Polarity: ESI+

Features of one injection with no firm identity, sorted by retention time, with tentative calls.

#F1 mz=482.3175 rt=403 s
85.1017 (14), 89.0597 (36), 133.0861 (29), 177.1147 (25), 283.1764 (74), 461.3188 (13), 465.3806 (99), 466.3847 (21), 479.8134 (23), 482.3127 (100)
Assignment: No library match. No confident formula. By mass alone: 133.0861 C6H13O3+, 89.0597 C4H9O2+, 85.1017 C6H13+.

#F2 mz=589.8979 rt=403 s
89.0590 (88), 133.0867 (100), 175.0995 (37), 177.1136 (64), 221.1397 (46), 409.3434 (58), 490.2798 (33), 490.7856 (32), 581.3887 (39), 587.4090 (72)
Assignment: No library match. No confident formula. By mass alone: 89.0590 C4H9O2+.

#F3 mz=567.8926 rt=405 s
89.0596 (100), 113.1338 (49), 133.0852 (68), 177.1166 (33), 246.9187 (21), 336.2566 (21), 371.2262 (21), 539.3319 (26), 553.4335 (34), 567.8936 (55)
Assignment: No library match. No confident formula. By mass alone: 89.0596 C4H9O2+.

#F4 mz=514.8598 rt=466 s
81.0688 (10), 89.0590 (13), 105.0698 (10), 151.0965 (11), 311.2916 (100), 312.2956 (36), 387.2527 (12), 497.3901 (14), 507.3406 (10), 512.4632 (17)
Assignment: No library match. No confident formula. By mass alone: 105.0698 C8H9+, 89.0590 C4H9O2+.

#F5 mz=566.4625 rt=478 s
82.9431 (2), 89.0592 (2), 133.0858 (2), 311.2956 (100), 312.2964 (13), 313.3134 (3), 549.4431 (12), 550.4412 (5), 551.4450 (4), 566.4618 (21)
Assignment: Best ion formula, uncertain: C30H64NO8+. This ion alone may not settle the call.

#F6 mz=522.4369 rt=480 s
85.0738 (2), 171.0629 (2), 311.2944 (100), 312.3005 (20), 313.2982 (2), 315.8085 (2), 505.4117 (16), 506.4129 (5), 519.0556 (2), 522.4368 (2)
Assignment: The ion is C28H60NO7+. Much of the strong signal is not assigned to this ion.

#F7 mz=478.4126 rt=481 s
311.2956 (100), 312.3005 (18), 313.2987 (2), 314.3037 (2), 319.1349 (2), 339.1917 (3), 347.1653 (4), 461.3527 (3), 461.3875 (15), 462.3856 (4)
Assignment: The ion is C26H56NO6+. Much of the strong signal is not assigned to this ion.

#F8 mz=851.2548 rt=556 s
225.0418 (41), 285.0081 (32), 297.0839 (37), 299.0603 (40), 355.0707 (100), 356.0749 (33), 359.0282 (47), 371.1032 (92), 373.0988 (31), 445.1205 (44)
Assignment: Likely siloxane background ion.

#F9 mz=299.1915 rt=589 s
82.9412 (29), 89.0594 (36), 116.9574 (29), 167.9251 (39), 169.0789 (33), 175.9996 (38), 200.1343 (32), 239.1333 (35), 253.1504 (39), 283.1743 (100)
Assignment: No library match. No confident formula. Neutral losses: C2H6O to 253.1504. By mass alone: 89.0594 C4H9O2+.

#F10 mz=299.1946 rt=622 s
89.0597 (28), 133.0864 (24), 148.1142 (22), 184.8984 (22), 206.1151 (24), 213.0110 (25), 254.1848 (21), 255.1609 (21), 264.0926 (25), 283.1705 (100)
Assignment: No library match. No confident formula. By mass alone: 133.0864 C6H13O3+, 89.0597 C4H9O2+.
